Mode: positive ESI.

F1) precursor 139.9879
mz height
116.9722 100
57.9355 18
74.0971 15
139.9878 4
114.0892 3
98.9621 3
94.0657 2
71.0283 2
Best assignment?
Likely inorganic or metal-containing ion. Confidence 0.80. Eluted at 340 s.

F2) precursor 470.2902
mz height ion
74.0971 100 C4H12N+
119.0855 12 C9H11+
57.0706 10 C4H9+
337.0027 6
82.9052 5
77.0222 5
Identity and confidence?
Best ion formula, uncertain: C28H40NO5+. This scan alone may not settle the call. Confidence 0.72. Eluted at 348 s.

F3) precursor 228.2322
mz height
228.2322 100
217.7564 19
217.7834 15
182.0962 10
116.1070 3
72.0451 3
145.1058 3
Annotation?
Best ion formula, uncertain: C14H30NO+. This scan alone may not settle the call. Eluted at 346 s.

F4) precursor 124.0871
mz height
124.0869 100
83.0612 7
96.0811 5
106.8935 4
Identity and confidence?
The ion is C6H10N3+. Eluted at 331 s.

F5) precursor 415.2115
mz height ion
119.0858 100 C9H11+
218.7484 11
303.3343 4
87.9451 3
62.0796 3
79.8843 3
52.9090 2
Annotation?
The ion is C24H31O6+. Confidence 0.96. Eluted at 321 s.
Possible structures (probability): 30% Schizandrin, COc1cc2c(c(OC)c1OC)-c1c(cc(OC)c(OC)c1OC)CC(C)(O)C(C)C2 as [M+H-H2O]+ | 7% Dimethyldibenzylidene sorbitol, Cc1ccc(C2OC3COC(c4ccc(C)c(C)c4)OC3C(C(O)CO)O2)cc1C as [M+H]+ | 63% something else

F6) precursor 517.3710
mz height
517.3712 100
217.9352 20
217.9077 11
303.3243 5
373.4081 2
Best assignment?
The ion is C26H54NaO8+. Another ion of the same compound would help confirm this. Eluted at 352 s.

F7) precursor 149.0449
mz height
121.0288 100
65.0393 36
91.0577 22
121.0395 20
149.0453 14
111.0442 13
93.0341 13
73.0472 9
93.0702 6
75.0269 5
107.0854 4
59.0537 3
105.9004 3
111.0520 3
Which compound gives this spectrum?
By mass alone: 121.0395 C6H5N2O+, 111.0442 C6H7O2+. Formula: undetermined. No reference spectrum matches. Eluted at 349 s.

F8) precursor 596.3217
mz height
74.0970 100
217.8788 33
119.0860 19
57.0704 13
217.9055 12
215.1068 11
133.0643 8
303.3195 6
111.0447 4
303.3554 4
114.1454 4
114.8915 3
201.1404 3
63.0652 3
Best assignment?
By mass alone: 119.0860 C9H11+, 74.0970 C4H12N+, 57.0704 C4H9+. Formula: undetermined. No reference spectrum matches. Eluted at 346 s.

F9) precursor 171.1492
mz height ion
89.0714 100 C3H9N2O+ (C6H10 lost)
171.1492 94 C9H19N2O+ precursor
72.0450 86 C3H6NO+ (C6H13N lost)
83.0861 28 C6H11+ (C3H8N2O lost)
100.1127 13 C6H14N+ (C3H5NO lost)
55.0550 11 C4H7+ (C5H12N2O lost)
152.9816 2
92.0503 2
Identity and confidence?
Ion C9H19N2O+, likely [M+H]+ of C9H18N2O; structure open. Confidence 0.90. Eluted at 328 s.
Possible structures for C9H18N2O [M+H]+ (probability): 28% 3-Cyclohexyl-1,1-dimethylurea, CN(C)C(=O)NC1CCCCC1 | 72% something else

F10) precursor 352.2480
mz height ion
74.0970 100 C4H12N+
57.0706 13 C4H9+
217.7525 12
303.3430 3
303.3091 2
311.2085 2
What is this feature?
Best ion formula, uncertain: C20H34NO4+. Confidence 0.73. Eluted at 351 s.

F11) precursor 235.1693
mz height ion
235.1692 100 C15H23O2+ precursor
57.0706 37 C4H9+ (C11H14O2 lost)
179.1066 33 C11H15O2+ (C4H8 lost)
80.9591 3
What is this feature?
[M+H]+ of C15H22O2; probably 3,5-Ditert-butyl-4-hydroxybenzaldehyde, CC(C)(C)c1cc(C=O)cc(C(C)(C)C)c1O or a near isomer. Confidence 0.84. Eluted at 340 s.
Possible structures for C15H22O2 [M+H]+ (probability): 48% 3,5-Ditert-butyl-4-hydroxybenzaldehyde, CC(C)(C)c1cc(C=O)cc(C(C)(C)C)c1O | 13% 3,5-Di-tert-butylsalicylaldehyde, CC(C)(C)c1cc(C=O)c(O)c(C(C)(C)C)c1 | 3% 2-methylpropyl 4-tert-butylbenzoate, CC(C)COC(=O)c1ccc(C(C)(C)C)cc1 | 36% something else

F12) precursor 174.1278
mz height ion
174.1277 100 C12H16N+ precursor
132.0809 21 C9H10N+ (C3H6 lost)
159.1050 10 C11H13N+•
118.0651 7 C8H8N+ (C4H8 lost)
88.0219 5
169.0350 5
144.0816 3 C10H10N+ (C2H6 lost)
145.0882 3 C10H11N+•
106.0655 3 C7H8N+ (C5H8 lost)
151.9404 3
What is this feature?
[M+H]+ of C12H15N; best candidate, uncertain: 2,2,4-Trimethyl-1,2-dihydroquinoline, CC1=CC(C)(C)Nc2ccccc21. Likely class: Quinolines and derivatives. Confidence 0.65. Eluted at 342 s.
Possible structures for C12H15N [M+H]+ (probability): 65% 2,2,4-Trimethyl-1,2-dihydroquinoline, CC1=CC(C)(C)Nc2ccccc21 | 35% something else

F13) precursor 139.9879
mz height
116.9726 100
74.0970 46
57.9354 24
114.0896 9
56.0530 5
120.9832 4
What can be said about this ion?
Likely inorganic or metal-containing ion. This scan alone may not settle the call. Confidence 0.78. Eluted at 318 s.

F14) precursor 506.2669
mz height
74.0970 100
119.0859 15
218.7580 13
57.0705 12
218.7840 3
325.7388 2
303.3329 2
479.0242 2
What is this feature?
By mass alone: 119.0859 C9H11+, 74.0970 C4H12N+. Formula candidates: C27H41NO6P+ 0.39. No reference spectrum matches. Eluted at 348 s.

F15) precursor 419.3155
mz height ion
71.0862 100 C5H11+
149.0235 94 C8H5O3+
57.0706 53 C4H9+
85.1018 49 C6H13+
225.1791 7
225.1559 7
85.0233 4
362.2087 3
375.9928 3
145.0605 3
208.7993 3
Annotation?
Ion C26H43O4+, likely [M+H]+ of C26H42O4; structure open. Likely class: Benzene and substituted derivatives. Confidence 0.97. Eluted at 328 s.
Possible structures for C26H42O4 [M+H]+ (probability): 30% Diisononyl phthalate, CC(C)CCCCCCOC(=O)c1ccccc1C(=O)OCCCCCCC(C)C | 5% Bis(3,5,5-trimethylhexyl) phthalate, CC(CCOC(=O)c1ccccc1C(=O)OCCC(C)CC(C)(C)C)CC(C)(C)C | 3% bis(2,4-dimethylheptyl) benzene-1,2-dicarboxylate, CCCC(C)CC(C)COC(=O)c1ccccc1C(=O)OCC(C)CC(C)CCC | 62% something else

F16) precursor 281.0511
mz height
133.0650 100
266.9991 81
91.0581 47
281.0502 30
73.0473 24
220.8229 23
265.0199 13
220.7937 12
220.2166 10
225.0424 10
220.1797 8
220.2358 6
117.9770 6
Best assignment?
Likely siloxane background ion. Confidence 0.95. Eluted at 332 s.

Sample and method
Organisms in the study include: Botrytis cinerea, Bacillus subtilis
Acquired on: Q Exactive HF
This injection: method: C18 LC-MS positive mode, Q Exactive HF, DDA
Data set: Botrytis-Bacillus - Interaction
Tags: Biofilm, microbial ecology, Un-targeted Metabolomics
